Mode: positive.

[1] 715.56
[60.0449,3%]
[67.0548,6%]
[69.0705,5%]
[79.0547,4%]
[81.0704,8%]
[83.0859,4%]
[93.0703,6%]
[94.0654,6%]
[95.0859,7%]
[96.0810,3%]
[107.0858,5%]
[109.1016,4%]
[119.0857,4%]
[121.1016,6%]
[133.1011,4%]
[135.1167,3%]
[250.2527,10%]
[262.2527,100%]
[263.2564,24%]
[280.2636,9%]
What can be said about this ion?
By mass alone: 95.0859 C7H11+, 94.0654 C6H8N+, 93.0703 C7H9+, 81.0704 C6H9+, 69.0705 C5H9+, 67.0548 C5H7+. Elutes at 8.9 min.

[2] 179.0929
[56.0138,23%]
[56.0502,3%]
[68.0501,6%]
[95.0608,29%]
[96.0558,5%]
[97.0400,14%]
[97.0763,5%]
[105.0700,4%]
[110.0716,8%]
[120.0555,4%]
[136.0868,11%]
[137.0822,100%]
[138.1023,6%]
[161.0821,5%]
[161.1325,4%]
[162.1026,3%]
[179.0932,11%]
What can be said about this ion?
By mass alone: 137.0822 C6H9N4+, 136.0868 C7H10N3+, 110.0716 C5H8N3+, 97.0400 C4H5N2O+, 95.0608 C5H7N2+, 68.0501 C4H6N+. Elutes at 8.9 min.

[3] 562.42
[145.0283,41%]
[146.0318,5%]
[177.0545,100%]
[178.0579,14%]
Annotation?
Best ion formula, uncertain: C34H57O6+. The selected precursor is its M+1 isotope peak. Elutes at 8.7 min.

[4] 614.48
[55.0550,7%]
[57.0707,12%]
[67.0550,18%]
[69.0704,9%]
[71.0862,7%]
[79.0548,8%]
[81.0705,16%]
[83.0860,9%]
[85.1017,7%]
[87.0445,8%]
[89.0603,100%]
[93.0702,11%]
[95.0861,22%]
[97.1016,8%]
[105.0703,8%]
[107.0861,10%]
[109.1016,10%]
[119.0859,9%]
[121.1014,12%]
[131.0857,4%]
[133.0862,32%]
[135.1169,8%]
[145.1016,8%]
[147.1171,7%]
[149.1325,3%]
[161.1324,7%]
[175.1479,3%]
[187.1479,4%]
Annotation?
By mass alone: 161.1324 C12H17+, 147.1171 C11H15+, 145.1016 C11H13+, 133.0862 C6H13O3+, 119.0859 C9H11+, 109.1016 C8H13+, 107.0861 C8H11+, 105.0703 C8H9+, 97.1016 C7H13+, 95.0861 C7H11+, 93.0702 C7H9+, 89.0603 C4H9O2+, 87.0445 C4H7O2+, 85.1017 C6H13+, 83.0860 C6H11+, 81.0705 C6H9+, 79.0548 C6H7+, 69.0704 C5H9+. Often a marker: 133.0862 (polyethylene glycol unit), 89.0603 (polyethylene glycol unit); isomers are possible. Elutes at 8.8 min.

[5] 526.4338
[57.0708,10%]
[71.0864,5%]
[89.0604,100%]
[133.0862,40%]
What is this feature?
By mass alone: 133.0862 C6H13O3+, 89.0604 C4H9O2+. Often a marker: 133.0862 (polyethylene glycol unit), 89.0604 (polyethylene glycol unit); isomers are possible. Elutes at 8.7 min.

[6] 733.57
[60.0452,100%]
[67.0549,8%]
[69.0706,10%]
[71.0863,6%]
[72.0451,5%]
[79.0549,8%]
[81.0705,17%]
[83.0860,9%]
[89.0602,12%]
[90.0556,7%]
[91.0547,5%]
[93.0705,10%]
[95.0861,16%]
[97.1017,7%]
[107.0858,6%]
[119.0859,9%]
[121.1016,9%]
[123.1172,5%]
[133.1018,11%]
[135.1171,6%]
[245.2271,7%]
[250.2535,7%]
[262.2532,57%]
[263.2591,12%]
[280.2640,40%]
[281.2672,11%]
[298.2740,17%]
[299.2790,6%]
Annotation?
By mass alone: 133.1018 C10H13+, 123.1172 C9H15+, 119.0859 C9H11+, 107.0858 C8H11+, 97.1017 C7H13+, 95.0861 C7H11+, 93.0705 C7H9+, 91.0547 C7H7+, 90.0556 C3H8NO2+, 89.0602 C4H9O2+, 83.0860 C6H11+, 81.0705 C6H9+, 79.0549 C6H7+, 72.0451 C3H6NO+. Elutes at 8.8 min.

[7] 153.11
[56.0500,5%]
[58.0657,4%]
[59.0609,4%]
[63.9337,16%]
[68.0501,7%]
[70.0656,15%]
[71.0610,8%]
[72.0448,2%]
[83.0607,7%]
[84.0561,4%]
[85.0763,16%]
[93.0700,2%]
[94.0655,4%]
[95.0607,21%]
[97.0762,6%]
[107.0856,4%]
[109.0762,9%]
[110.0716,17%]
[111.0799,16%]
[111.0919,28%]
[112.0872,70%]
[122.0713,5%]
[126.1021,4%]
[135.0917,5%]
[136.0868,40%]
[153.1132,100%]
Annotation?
By mass alone: 85.0763 C4H9N2+, 71.0610 C3H7N2+, 70.0656 C4H8N+, 59.0609 C2H7N2+, 58.0657 C3H8N+, 56.0500 C3H6N+. Often a marker: 70.0656 (proline immonium); isomers are possible. Elutes at 8.8 min.

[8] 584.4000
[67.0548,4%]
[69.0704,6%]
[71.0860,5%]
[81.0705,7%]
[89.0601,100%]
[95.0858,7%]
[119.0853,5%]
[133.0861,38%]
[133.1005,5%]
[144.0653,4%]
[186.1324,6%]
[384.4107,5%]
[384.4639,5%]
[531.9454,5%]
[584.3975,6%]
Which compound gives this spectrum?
By mass alone: 133.0861 C6H13O3+, 119.0853 C9H11+, 95.0858 C7H11+, 89.0601 C4H9O2+, 81.0705 C6H9+, 69.0704 C5H9+. Often a marker: 133.0861 (polyethylene glycol unit), 89.0601 (polyethylene glycol unit); isomers are possible. Elutes at 8.7 min.

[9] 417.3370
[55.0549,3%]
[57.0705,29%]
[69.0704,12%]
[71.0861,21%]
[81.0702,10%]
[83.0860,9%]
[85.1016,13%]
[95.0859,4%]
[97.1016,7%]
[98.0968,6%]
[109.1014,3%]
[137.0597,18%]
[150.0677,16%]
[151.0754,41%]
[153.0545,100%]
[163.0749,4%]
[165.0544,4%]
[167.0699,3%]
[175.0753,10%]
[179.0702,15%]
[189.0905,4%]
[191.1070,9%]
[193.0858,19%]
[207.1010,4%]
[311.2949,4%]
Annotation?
By mass alone: 153.0545 C8H9O3+, 98.0968 C6H12N+, 97.1016 C7H13+, 85.1016 C6H13+, 83.0860 C6H11+, 81.0702 C6H9+, 71.0861 C5H11+, 69.0704 C5H9+. Elutes at 8.8 min.

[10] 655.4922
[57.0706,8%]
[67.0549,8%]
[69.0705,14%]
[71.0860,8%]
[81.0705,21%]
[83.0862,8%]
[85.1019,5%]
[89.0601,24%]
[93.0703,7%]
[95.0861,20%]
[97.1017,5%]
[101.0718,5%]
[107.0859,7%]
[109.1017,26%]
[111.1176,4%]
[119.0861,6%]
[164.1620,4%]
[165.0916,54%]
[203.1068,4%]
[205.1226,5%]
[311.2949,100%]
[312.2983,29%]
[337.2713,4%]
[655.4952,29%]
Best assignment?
By mass alone: 165.0916 C10H13O2+, 119.0861 C9H11+, 109.1017 C8H13+, 107.0859 C8H11+, 95.0861 C7H11+, 93.0703 C7H9+, 89.0601 C4H9O2+, 83.0862 C6H11+, 81.0705 C6H9+, 71.0860 C5H11+, 69.0705 C5H9+. Often a marker: 89.0601 (polyethylene glycol unit); isomers are possible. Elutes at 8.8 min.

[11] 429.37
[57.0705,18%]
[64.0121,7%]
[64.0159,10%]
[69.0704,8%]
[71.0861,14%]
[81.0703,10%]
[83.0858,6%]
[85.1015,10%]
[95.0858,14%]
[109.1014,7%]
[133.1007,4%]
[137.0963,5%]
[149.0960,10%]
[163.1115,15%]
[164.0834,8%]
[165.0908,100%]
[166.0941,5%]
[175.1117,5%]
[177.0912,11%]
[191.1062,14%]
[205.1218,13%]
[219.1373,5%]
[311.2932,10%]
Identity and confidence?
By mass alone: 163.1115 C11H15O+, 149.0960 C10H13O+, 137.0963 C9H13O+, 109.1014 C8H13+, 95.0858 C7H11+, 85.1015 C6H13+, 83.0858 C6H11+, 81.0703 C6H9+, 71.0861 C5H11+, 69.0704 C5H9+, 57.0705 C4H9+. Elutes at 8.9 min.

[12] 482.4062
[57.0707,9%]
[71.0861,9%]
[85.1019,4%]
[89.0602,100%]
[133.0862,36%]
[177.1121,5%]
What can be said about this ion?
By mass alone: 133.0862 C6H13O3+, 89.0602 C4H9O2+, 71.0861 C5H11+. Often a marker: 133.0862 (polyethylene glycol unit), 89.0602 (polyethylene glycol unit); isomers are possible. Elutes at 8.8 min.

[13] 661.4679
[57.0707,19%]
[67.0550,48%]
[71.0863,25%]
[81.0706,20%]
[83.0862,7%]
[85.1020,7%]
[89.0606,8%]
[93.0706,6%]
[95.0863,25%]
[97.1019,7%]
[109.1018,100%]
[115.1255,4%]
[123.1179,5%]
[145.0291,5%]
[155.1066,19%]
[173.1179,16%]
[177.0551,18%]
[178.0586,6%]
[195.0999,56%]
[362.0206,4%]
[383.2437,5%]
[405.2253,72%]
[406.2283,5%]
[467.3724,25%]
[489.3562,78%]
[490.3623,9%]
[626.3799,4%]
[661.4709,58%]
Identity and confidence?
By mass alone: 173.1179 C9H17O3+, 155.1066 C9H15O2+, 109.1018 C8H13+, 83.0862 C6H11+. Elutes at 8.7 min.

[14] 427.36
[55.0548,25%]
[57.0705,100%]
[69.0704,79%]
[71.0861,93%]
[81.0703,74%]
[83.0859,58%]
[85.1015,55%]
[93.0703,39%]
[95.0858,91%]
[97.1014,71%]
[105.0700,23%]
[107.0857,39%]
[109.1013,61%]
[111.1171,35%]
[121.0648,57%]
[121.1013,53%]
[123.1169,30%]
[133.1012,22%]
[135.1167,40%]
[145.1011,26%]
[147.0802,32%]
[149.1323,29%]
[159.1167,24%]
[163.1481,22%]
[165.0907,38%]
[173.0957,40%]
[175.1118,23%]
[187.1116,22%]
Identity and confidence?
By mass alone: 163.1481 C12H19+, 159.1167 C12H15+, 149.1323 C11H17+, 145.1011 C11H13+, 133.1012 C10H13+, 123.1169 C9H15+, 121.0648 C8H9O+, 111.1171 C8H15+, 109.1013 C8H13+, 107.0857 C8H11+, 105.0700 C8H9+, 97.1014 C7H13+, 95.0858 C7H11+, 93.0703 C7H9+, 85.1015 C6H13+, 83.0859 C6H11+, 81.0703 C6H9+, 71.0861 C5H11+, 69.0704 C5H9+, 57.0705 C4H9+, 55.0548 C4H7+. Elutes at 8.9 min.

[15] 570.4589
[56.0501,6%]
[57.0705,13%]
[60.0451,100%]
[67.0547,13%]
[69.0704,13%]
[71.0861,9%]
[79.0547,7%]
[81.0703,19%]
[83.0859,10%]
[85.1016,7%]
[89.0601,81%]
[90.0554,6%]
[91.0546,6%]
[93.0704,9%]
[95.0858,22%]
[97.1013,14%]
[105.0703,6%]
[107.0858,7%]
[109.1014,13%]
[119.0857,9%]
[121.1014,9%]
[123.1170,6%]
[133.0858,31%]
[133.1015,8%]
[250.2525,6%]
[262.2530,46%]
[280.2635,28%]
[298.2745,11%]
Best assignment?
By mass alone: 133.1015 C10H13+, 133.0858 C6H13O3+, 123.1170 C9H15+, 119.0857 C9H11+, 109.1014 C8H13+, 107.0858 C8H11+, 105.0703 C8H9+, 97.1013 C7H13+, 95.0858 C7H11+, 93.0704 C7H9+, 91.0546 C7H7+, 90.0554 C3H8NO2+, 89.0601 C4H9O2+, 85.1016 C6H13+, 83.0859 C6H11+, 81.0703 C6H9+, 79.0547 C6H7+, 71.0861 C5H11+, 69.0704 C5H9+, 67.0547 C5H7+, 57.0705 C4H9+, 56.0501 C3H6N+. Often a marker: 133.0858 (polyethylene glycol unit), 89.0601 (polyethylene glycol unit); isomers are possible. Elutes at 8.8 min.

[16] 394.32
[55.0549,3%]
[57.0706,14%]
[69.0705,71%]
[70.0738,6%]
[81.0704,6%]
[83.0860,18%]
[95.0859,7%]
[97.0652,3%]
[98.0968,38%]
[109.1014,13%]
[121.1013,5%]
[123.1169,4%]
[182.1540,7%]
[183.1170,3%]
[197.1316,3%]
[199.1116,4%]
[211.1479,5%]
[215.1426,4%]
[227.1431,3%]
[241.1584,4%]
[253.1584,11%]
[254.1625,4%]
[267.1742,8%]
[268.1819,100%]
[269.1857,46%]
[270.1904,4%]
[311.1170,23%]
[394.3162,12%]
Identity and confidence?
Best ion formula, uncertain: C28H41O+. The selected precursor is its M+1 isotope peak. Elutes at 9.0 min.

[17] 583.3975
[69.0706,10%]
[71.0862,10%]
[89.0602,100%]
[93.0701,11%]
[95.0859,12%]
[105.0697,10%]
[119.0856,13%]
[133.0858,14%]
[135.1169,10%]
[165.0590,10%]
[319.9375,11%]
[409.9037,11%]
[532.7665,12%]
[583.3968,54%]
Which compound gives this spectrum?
By mass alone: 133.0858 C6H13O3+, 119.0856 C9H11+, 105.0697 C8H9+, 95.0859 C7H11+, 93.0701 C7H9+, 89.0602 C4H9O2+. Often a marker: 89.0602 (polyethylene glycol unit); isomers are possible. Elutes at 8.7 min.

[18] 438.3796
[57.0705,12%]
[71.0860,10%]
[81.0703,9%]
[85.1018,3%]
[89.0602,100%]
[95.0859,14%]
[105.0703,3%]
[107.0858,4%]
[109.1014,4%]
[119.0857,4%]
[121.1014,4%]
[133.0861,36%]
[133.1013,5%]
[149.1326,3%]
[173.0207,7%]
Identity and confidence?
By mass alone: 133.0861 C6H13O3+, 95.0859 C7H11+, 89.0602 C4H9O2+, 81.0703 C6H9+, 71.0860 C5H11+, 57.0705 C4H9+. Often a marker: 133.0861 (polyethylene glycol unit), 89.0602 (polyethylene glycol unit); isomers are possible. Elutes at 8.8 min.

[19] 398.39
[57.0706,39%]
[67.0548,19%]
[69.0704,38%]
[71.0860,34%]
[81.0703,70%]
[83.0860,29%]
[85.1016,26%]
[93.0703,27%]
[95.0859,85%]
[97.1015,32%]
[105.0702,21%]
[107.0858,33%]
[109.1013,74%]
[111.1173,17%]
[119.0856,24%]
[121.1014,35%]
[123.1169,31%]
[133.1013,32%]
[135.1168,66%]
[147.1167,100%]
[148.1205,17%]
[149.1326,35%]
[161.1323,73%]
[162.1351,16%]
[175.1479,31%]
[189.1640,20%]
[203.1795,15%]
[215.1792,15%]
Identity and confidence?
By mass alone: 161.1323 C12H17+, 149.1326 C11H17+, 147.1167 C11H15+, 133.1013 C10H13+, 123.1169 C9H15+, 119.0856 C9H11+, 111.1173 C8H15+, 109.1013 C8H13+, 107.0858 C8H11+, 105.0702 C8H9+, 97.1015 C7H13+, 95.0859 C7H11+, 93.0703 C7H9+, 85.1016 C6H13+, 83.0860 C6H11+, 81.0703 C6H9+, 71.0860 C5H11+, 69.0704 C5H9+, 67.0548 C5H7+. Elutes at 8.8 min.

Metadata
Species: Euphorbiaceae
Acquired on: Q-Exactive Plus
Preparation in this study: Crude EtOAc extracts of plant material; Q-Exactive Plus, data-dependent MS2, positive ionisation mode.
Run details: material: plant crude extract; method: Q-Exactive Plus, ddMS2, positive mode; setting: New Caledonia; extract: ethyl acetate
Project: New Caledonian Euphorbiaceae part1
